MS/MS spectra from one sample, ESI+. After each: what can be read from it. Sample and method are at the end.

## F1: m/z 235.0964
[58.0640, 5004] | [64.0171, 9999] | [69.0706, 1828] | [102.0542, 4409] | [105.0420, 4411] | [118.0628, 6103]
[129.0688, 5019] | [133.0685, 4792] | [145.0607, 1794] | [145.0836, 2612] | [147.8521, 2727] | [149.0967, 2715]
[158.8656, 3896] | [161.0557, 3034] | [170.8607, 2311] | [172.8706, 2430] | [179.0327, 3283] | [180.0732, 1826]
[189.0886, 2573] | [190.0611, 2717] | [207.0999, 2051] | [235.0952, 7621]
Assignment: Composition C13H15O4+; not identified further. Much of the strong signal is not assigned to this ion. tR 8.1 min.

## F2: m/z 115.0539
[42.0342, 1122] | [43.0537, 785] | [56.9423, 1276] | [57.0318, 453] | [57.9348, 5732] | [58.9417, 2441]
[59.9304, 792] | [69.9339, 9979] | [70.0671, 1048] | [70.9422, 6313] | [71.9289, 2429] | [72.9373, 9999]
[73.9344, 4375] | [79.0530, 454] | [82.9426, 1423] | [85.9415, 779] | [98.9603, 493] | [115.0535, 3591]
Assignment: No confident match or formula. tR 7.8 min.

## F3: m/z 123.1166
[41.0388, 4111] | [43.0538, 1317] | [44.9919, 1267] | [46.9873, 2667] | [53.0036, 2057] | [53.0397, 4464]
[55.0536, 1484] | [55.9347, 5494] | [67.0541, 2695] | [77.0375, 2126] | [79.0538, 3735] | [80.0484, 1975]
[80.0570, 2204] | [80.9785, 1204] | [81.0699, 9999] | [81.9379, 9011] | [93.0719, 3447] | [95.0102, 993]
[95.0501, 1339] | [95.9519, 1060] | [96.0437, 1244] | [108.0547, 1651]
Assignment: Composition C9H15+; not identified further. tR 7.8 min.

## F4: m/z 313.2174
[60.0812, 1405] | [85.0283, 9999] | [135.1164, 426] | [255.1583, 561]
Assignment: Best ion formula, uncertain: C21H29O2+. Estimated probability 0.87. tR 7.9 min.
Fragment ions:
  m/z 85.0283 C4H5O2+
  m/z 135.1164 C10H15+
Structure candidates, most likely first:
  0.13 dydrogesterone, CC(=O)C1CCC2C3C=CC4=CC(=O)CCC4(C)C3CCC12C as [M+H]+
  0.04 Guggulsterone e, CC=C1C(=O)CC2C3CCC4=CC(=O)CCC4(C)C3CCC12C as [M+H]+
  0.03 hydroxyprogesterone, CC(=O)C1(O)CCC2C3CCC4=CC(=O)CCC4(C)C3CCC21C as [M+H-H2O]+
  0.80 something else

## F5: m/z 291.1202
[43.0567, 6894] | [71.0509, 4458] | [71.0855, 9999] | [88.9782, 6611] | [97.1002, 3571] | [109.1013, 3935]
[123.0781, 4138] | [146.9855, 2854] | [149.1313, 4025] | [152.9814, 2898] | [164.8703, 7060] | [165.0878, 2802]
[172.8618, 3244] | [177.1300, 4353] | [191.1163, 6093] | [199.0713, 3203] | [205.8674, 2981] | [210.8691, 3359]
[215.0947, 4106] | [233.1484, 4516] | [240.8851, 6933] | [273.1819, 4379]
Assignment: Best ion formula, uncertain: C12H23N2O2S2+. This spectrum alone may not be enough to confirm it. Much of the strong signal is not assigned to this ion. tR 8.0 min.

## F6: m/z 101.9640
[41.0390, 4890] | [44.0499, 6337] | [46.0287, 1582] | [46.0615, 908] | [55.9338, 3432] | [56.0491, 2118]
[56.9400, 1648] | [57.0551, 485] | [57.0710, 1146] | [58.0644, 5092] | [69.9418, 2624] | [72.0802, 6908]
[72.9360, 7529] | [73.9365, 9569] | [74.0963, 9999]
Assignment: No confident match or formula. tR 7.9 min.

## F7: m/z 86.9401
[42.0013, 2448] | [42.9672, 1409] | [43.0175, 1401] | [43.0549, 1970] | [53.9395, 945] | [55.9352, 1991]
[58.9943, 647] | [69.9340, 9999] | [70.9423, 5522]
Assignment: No annotation. tR 8.0 min.

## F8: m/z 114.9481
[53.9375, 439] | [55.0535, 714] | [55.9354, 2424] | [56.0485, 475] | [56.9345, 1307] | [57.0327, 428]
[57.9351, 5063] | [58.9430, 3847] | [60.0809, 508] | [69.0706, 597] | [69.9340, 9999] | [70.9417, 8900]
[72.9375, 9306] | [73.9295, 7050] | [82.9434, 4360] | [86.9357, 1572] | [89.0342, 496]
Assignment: Likely inorganic or metal-containing ion. Estimated probability 0.80. tR 8.0 min.

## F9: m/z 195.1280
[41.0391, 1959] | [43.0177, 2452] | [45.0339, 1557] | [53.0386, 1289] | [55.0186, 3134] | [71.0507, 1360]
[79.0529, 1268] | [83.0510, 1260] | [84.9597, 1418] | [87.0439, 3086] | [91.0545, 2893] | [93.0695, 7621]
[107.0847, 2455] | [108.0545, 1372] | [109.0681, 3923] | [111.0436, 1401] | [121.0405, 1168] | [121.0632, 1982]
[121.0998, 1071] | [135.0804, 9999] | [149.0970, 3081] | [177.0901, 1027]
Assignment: By mass alone: 149.0970 C10H13O+, 45.0339 C2H5O+. tR 8.1 min.

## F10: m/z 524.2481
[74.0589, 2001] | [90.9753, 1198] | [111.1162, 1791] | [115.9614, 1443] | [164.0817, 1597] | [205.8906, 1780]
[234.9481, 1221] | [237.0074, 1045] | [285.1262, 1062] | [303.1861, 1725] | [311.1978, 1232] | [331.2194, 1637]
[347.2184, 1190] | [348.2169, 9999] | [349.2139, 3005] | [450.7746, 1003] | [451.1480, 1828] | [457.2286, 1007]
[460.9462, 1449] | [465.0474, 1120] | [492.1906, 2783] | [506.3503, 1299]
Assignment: Losses from the precursor: C6H8O6 to 348.2169. By mass alone: 111.1162 C8H15+, 74.0589 C3H8NO+. tR 8.1 min.

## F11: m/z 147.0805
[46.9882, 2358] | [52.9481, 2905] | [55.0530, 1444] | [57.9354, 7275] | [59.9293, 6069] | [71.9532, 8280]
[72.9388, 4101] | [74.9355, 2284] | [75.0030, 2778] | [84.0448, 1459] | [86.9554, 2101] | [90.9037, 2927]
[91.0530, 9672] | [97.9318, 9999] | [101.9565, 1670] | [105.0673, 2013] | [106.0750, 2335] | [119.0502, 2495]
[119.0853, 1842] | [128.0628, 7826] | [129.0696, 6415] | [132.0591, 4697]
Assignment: Composition C10H11O+; not identified further. Much of the strong signal is not assigned to this ion. tR 7.7 min.

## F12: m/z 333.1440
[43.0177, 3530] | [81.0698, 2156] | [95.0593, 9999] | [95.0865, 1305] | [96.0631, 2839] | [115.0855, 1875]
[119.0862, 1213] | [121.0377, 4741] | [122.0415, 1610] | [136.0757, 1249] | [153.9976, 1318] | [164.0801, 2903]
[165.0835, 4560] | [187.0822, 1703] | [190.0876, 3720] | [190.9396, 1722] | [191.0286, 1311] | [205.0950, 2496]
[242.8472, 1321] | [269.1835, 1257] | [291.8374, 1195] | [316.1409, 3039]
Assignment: By mass alone: 119.0862 C9H11+, 115.0855 C5H11N2O+, 95.0865 C7H11+, 81.0698 C6H9+, 43.0177 C2H3O+. tR 7.8 min.

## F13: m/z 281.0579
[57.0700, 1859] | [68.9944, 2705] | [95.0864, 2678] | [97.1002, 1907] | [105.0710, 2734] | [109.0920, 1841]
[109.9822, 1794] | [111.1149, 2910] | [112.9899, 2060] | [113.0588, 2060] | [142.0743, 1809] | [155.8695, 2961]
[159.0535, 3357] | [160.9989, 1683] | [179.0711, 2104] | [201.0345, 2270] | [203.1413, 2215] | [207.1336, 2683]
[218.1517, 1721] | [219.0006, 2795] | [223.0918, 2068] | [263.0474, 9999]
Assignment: Ranked ion formulas (unconfirmed): C12H13N2O4S+ 0.11. Losses from the precursor: H2O to 263.0474. By mass alone: 95.0864 C7H11+, 57.0700 C4H9+. tR 8.0 min.

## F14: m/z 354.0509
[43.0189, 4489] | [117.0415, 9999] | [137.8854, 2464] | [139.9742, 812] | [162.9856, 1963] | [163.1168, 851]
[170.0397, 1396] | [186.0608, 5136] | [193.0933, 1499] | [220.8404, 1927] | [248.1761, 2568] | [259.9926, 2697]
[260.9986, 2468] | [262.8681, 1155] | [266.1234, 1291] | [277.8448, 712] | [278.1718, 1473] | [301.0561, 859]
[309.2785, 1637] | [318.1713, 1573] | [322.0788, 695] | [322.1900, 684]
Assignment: Tentatively Piroxicam, CN1C(C(=O)Nc2ccccn2)=C(O)c2ccccc2S1(=O)=O (C15H13N3O4S, [M+Na]+). tR 7.8 min.

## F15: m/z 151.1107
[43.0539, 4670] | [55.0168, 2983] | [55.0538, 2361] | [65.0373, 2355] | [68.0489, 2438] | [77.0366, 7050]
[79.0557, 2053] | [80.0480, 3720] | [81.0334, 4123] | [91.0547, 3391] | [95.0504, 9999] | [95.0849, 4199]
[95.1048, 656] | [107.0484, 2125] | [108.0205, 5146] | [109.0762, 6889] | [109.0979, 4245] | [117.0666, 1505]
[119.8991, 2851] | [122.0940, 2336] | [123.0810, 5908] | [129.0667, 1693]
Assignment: Best ion formula, uncertain: C10H15O+. tR 7.9 min.

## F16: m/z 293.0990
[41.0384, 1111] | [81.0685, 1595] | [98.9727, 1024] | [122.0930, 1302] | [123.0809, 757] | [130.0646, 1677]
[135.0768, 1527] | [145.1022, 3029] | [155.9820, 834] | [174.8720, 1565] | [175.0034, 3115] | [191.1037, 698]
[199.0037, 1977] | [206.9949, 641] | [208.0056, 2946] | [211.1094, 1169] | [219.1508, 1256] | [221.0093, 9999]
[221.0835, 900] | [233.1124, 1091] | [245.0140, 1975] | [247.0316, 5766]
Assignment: By mass alone: 130.0646 C9H8N+, 123.0809 C8H11O+, 41.0384 C3H5+. Commonly read as 130.0646 (indole methylene), though other structures fit. tR 7.7 min.

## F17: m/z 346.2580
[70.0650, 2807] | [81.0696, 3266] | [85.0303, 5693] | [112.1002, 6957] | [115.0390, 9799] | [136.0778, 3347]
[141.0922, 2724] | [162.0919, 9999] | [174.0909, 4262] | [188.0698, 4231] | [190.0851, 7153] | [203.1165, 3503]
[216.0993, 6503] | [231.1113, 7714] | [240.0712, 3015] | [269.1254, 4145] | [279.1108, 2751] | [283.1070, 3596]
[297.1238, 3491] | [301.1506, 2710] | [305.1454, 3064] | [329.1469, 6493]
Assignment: Ranked ion formulas (unconfirmed): C18H36NO5+ 0.24. By mass alone: 115.0390 C5H7O3+, 81.0696 C6H9+, 70.0650 C4H8N+. Commonly read as 70.0650 (proline immonium), though other structures fit. tR 8.0 min.

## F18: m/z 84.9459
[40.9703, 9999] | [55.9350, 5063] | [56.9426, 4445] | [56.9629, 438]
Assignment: Likely inorganic or metal-containing ion. Estimated probability 0.80. tR 7.8 min.

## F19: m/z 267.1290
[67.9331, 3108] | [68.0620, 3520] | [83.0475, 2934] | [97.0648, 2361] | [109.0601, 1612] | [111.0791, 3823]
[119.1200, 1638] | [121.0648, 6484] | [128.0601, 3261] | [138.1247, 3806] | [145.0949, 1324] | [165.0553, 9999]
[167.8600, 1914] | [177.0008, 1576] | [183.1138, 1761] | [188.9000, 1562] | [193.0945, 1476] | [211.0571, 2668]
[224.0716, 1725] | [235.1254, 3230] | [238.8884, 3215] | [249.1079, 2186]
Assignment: Unassigned. tR 8.0 min.

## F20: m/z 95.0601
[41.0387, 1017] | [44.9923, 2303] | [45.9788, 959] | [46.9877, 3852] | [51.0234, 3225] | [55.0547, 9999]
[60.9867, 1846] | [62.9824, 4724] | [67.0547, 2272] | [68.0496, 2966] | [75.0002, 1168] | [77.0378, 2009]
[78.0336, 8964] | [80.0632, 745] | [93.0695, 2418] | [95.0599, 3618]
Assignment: Best ion formula, uncertain: C5H7N2+. This spectrum alone may not be enough to confirm it. Estimated probability 0.81. tR 7.9 min.
Fragment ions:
  m/z 41.0387 C3H5+ (C2H2N2 lost)
  m/z 51.0234 C4H3+ (CH4N2 lost)
  m/z 55.0547 C4H7+ (CN2 lost)
  m/z 68.0496 C4H6N+ (HCN lost)
  m/z 78.0336 C5H4N+ (NH3 lost)
  m/z 95.0599 precursor
Structure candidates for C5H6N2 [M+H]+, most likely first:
  0.13 2-methylpyrazine, Cc1cnccn1
  0.03 3-Pyridinamine, Nc1cccnc1
  0.84 something else

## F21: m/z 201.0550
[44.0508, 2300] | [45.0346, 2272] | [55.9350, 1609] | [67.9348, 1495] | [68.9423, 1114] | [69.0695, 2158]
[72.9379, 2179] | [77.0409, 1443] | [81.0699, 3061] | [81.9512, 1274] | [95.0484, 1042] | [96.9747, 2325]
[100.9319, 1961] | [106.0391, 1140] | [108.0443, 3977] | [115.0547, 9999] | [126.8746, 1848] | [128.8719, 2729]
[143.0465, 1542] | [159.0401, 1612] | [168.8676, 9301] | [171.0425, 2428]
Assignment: Best ion formula, uncertain: C12H9O3+. Much of the strong signal is not assigned to this ion. tR 8.1 min.

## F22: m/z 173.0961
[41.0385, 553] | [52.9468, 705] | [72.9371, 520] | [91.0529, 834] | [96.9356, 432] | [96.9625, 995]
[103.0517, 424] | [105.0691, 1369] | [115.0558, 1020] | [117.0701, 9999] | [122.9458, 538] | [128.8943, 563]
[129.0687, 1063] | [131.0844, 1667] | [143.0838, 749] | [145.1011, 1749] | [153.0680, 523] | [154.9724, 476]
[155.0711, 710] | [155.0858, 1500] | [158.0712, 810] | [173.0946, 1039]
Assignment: Likely formula C12H12O ([M+H]+, ion C12H13O+). Estimated probability 0.84. tR 7.7 min.
Fragment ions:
  m/z 41.0385 C3H5+
  m/z 91.0529 C7H7+ (C5H6O lost)
  m/z 105.0691 C8H9+ (C4H4O lost)
  m/z 117.0701 C9H9+ (C3H4O lost)
  m/z 129.0687 C10H9+ (C2H4O lost)
  m/z 131.0844 C10H11+ (C2H2O lost)
  m/z 145.1011 C11H13+ (CO lost)
  m/z 155.0858 C12H11+ (H2O lost)
  m/z 173.0946 precursor

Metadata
Source: Homo sapiens
Instrument: 6545 Q-TOF LC/MS
Dose: 5 uL injection
Method: reversed-phase LC
Data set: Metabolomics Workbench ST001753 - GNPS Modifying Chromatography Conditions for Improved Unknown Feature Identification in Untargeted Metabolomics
